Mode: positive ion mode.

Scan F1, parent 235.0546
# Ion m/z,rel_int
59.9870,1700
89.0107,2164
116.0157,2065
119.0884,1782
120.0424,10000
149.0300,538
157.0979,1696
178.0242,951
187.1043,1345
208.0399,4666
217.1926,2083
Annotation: Tentative formulas, best first: C11H11N2O2S+ 0.19. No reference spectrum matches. Eluted at 20.0 min.

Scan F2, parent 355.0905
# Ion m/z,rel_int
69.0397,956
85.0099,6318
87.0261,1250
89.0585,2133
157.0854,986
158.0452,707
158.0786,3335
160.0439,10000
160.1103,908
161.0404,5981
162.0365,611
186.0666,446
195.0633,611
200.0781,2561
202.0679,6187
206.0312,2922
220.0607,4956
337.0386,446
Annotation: Small ions: 89.0585 C4H9O2+. Tentative formulas, best first: C16H14F3N2O4+ 0.13. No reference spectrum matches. Eluted at 20.2 min.

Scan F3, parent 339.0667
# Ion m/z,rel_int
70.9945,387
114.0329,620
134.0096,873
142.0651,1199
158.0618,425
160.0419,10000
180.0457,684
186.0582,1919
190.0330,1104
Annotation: Tentative formulas, best first: C14H15N2O6S+ 0.13. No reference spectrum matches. Eluted at 20.8 min.

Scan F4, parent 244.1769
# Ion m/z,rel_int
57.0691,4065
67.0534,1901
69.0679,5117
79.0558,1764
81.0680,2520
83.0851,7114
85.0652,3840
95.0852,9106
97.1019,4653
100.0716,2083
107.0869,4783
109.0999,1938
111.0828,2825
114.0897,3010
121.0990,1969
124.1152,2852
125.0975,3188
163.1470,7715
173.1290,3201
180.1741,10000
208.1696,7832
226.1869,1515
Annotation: Small ions: 125.0975 C8H13O+, 107.0869 C8H11+, 97.1019 C7H13+, 83.0851 C6H11+, 69.0679 C5H9+, 57.0691 C4H9+. No formula scored well. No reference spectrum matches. Eluted at 20.2 min.

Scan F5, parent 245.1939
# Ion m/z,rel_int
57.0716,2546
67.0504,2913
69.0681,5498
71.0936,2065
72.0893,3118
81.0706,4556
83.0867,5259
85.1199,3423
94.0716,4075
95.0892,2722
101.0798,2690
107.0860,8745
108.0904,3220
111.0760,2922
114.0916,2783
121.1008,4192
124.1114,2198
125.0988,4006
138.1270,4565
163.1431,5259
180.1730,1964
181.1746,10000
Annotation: Small ions: 83.0867 C6H11+, 69.0681 C5H9+, 57.0716 C4H9+. No formula scored well. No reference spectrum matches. Eluted at 20.1 min.

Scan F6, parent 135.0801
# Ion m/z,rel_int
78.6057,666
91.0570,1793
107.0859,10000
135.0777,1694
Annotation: Ion C9H11O+, likely [M+H]+ of C9H10O; structure open. Confidence 0.85. Eluted at 20.3 min.
Chance of each structure for C9H10O [M+H]+: 2,4-Dimethylbenzaldehyde, Cc1ccc(C=O)c(C)c1 23% | 3,4-Dimethylbenzaldehyde, Cc1ccc(C=O)cc1C 17% | 3,5-Dimethylbenzaldehyde, Cc1cc(C)cc(C=O)c1 5% | 2,5-dimethylbenzaldehyde, Cc1ccc(C)c(C=O)c1 3% | other 52%
Peak assignments: 107.0859 = C8H11+ loss of CO

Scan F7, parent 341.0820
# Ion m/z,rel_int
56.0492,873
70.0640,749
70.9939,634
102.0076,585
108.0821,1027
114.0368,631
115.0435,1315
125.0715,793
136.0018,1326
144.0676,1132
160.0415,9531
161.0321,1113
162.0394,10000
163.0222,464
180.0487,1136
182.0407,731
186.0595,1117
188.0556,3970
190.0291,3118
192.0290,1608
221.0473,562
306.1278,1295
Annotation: Small ions: 108.0821 C7H10N+, 70.0640 C4H8N+, 56.0492 C3H6N+. Tentative formulas, best first: C14H17N2O6S+ 0.09. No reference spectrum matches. Eluted at 20.8 min.

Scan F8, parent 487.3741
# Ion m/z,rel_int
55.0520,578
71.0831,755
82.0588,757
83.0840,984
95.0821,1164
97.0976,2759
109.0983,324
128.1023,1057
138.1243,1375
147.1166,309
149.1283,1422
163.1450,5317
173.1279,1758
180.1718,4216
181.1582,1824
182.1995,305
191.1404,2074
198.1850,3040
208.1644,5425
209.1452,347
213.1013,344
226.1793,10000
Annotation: Best ion formula, uncertain: C26H51N2O6+. Confidence 0.81. Eluted at 20.1 min.
Peak assignments: 83.0840 = C6H11+ | 149.1283 = C6H17N2O2+ | 163.1450 = C7H19N2O2+ | 173.1279 = C8H17N2O2+ | 181.1582 = C12H21O+ | 191.1404 = C8H19N2O3+ | 198.1850 = C12H24NO+ | 226.1793 = C13H24NO2+

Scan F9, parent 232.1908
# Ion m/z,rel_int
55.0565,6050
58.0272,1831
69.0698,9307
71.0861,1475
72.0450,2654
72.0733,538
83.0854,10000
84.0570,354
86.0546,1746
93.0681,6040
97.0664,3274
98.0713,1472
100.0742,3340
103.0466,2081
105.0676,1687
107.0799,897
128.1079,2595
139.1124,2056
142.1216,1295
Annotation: Ion C12H26NO3+, likely [M+H]+ of C12H25NO3; structure open. A better scan would help confirm this. Confidence 0.73. Eluted at 20.3 min.
Peak assignments: 58.0272 = C2H4NO+ | 69.0698 = C5H9+ | 71.0861 = C5H11+ | 72.0450 = C3H6NO+ | 83.0854 = C6H11+ | 93.0681 = C7H9+ | 97.0664 = C6H9O+ | 100.0742 = C5H10NO+ | 128.1079 = C7H14NO+ | 139.1124 = C9H15O+ loss of C3H11NO2 | 142.1216 = C8H16NO+ loss of C4H10O2

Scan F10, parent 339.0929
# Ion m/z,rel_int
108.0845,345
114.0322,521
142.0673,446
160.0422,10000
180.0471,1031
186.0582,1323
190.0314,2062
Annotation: Tentative formulas, best first: C16H20ClN2O2S+ 0.50. Top candidate: [M+H]+ of C16H19ClN2O2S. Assuming C16H20ClN2O2S+: fragment formulas: 190.0314 C10H8NOS+, 186.0582 C8H12NO2S+, 180.0471 C9H10NOS+, 160.0422 C6H10NO2S+, 142.0673 C7H12NS+. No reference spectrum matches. Eluted at 20.8 min.

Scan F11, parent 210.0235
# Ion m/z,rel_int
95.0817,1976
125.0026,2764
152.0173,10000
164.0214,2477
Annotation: Tentative formulas, best first: C5H8NO8+ 0.20; C9H8NO3S+ 0.08. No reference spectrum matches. Eluted at 19.8 min.

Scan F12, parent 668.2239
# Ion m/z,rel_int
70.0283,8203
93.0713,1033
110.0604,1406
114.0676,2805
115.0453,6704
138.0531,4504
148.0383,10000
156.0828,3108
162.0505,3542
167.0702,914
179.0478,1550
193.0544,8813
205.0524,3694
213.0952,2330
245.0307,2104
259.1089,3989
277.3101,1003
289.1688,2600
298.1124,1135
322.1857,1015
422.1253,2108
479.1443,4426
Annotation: Small ions: 93.0713 C7H9+, 70.0283 C3H4NO+. No formula scored well. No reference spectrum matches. Eluted at 20.3 min.

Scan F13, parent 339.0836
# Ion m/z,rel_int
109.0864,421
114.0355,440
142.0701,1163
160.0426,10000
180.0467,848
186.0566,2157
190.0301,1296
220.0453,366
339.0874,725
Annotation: Ion C15H19N2O3S2+, likely [M+H]+ of C15H18N2O3S2; structure open. A better scan would help confirm this. Confidence 0.87. Eluted at 20.9 min.
Chance of each structure for C15H18N2O3S2 [M+H]+: Pyochelin Methyl Ester, COC(=O)C1CSC(C2CSC(c3ccccc3O)=N2)N1C 30% | Thiazostatin B, CN1C(C2CSC(c3ccccc3O)=N2)SCC1(C)C(=O)O 18% | other 52%
Peak assignments: 142.0701 = C7H12NS+ | 160.0426 = C6H10NO2S+ | 180.0467 = C9H10NOS+ | 190.0301 = C10H8NOS+

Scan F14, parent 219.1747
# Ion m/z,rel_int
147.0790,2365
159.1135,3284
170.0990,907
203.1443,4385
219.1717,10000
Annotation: Ion C15H23O+, likely [M+H]+ of C15H22O; structure open. Confidence 0.73. Eluted at 19.9 min.
Peak assignments: 147.0790 = C10H11O+ loss of C5H12 | 203.1443 = C14H19O+ loss of CH4 | 219.1717 = C15H23O+ precursor

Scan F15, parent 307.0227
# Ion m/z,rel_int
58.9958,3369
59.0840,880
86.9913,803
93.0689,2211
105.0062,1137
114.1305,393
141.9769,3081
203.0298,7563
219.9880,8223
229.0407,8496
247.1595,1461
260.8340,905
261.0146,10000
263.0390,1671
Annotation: Tentatively O=C(O)C1CSC(c2csc(-c3ccccc3O)n2)=N1 (C13H10N2O3S2, [M+H]+). Likely class: Carboxylic acids and derivatives. Confidence 0.51. Eluted at 20.6 min.
Chance of each structure for C13H10N2O3S2 [M+H]+: O=C(O)C1CSC(c2csc(-c3ccccc3O)n2)=N1 51% | C=COc1ccc2nc(C3=NC(C(=O)O)CS3)sc2c1 6% | O=C(O)C1CSC(C=Cc2nc3ccc(O)cc3s2)=N1 3% | other 40%
Peak assignments: 58.9958 = C2H3S+ | 86.9913 = C3H3OS+ | 141.9769 = C5H4NS2+ | 219.9880 = C10H6NOS2+ loss of C3H5NO2 | 229.0407 = C12H9N2OS+ loss of CH2O2S | 261.0146 = C12H9N2OS2+ loss of CH2O2

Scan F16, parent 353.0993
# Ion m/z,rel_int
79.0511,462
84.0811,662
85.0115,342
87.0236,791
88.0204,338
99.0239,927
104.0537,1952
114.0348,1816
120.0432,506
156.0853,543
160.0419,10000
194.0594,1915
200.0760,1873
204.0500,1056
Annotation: Ion C16H21N2O3S2+, likely [M+H]+ of C16H20N2O3S2; structure open. Confidence 0.78. Eluted at 20.2 min.
Chance of each structure for C16H20N2O3S2 [M+H]+: Watasemycin B, CC1SC(c2ccccc2O)=NC1C1SCC(C)(C(=O)O)N1C 36% | other 64%
Peak assignments: 84.0811 = C5H10N+ | 104.0537 = C4H10NS+ | 120.0432 = C7H6NO+ | 156.0853 = C8H14NS+ | 160.0419 = C6H10NO2S+ | 194.0594 = C13H8NO+ | 200.0760 = C9H14NO2S+ | 204.0500 = C8H14NOS2+

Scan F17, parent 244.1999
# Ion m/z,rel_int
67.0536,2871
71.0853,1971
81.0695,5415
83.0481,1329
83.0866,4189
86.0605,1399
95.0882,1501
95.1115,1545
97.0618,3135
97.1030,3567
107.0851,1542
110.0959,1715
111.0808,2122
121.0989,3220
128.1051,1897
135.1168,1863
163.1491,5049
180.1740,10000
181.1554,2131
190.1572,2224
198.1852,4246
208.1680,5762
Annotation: Small ions: 86.0605 C4H8NO+, 71.0853 C5H11+. No formula scored well. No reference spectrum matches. Eluted at 20.2 min.

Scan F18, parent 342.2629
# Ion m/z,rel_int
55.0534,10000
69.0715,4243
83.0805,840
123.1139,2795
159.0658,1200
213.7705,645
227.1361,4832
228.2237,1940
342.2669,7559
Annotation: Small ions: 69.0715 C5H9+, 55.0534 C4H7+. No formula scored well. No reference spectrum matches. Eluted at 19.8 min.

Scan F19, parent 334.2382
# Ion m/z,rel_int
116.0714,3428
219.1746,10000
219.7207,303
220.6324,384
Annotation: Ion C20H32NO3+, likely [M+H]+ of C20H31NO3; structure open. Confidence 0.82. Eluted at 20.0 min.
Chance of each structure for C20H31NO3 [M+H]+: CC(C)(C)c1cc(CN2CCCC2C(=O)O)c(O)c(C(C)(C)C)c1 15% | C=CC(=O)NCCOCc1cc(C(C)(C)C)c(O)c(C(C)(C)C)c1 5% | other 80%
Peak assignments: 116.0714 = C5H10NO2+ | 219.1746 = C15H23O+

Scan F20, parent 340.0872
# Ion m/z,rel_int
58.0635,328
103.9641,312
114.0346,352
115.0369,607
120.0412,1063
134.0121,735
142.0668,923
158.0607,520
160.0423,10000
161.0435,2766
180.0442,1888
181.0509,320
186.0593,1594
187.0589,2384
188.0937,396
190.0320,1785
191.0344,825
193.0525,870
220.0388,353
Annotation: No formula scored well. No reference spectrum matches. Eluted at 20.8 min.

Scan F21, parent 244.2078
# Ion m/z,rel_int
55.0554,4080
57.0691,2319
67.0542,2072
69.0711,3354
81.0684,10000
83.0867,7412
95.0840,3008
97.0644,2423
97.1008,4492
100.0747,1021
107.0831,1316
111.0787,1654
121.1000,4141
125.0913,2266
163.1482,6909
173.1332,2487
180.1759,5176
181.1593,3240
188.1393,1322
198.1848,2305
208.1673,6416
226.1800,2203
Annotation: Tentative formulas, best first: C17H26N+ 0.58. Assuming C17H26N+: peaks explained: 180.1759 C12H22N+, 173.1332 C13H17+, 163.1482 C12H19+, 121.1000 C9H13+, 97.1008 C7H13+, 95.0840 C7H11+, 83.0867 C6H11+, 81.0684 C6H9+, 69.0711 C5H9+, 67.0542 C5H7+, 57.0691 C4H9+, 55.0554 C4H7+. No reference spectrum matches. Eluted at 20.2 min.

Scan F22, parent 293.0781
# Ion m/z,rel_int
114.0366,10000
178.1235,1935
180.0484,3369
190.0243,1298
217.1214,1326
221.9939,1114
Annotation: Tentative formulas, best first: C14H17N2OS2+ 0.53. Top candidate: [M+H]+ of C14H16N2OS2. Assuming C14H17N2OS2+: fragments: 180.0484 C9H10NOS+, 114.0366 C5H8NS+. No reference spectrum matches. Eluted at 20.7 min.

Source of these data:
Source: Streptomyces sp.
MS platform: 6530A Q-TOF LC/MS
Run details: latitude and longitude as deposited: 18.06 N, 89.48 W
Dataset: Mexican Actinobacterial Isolates
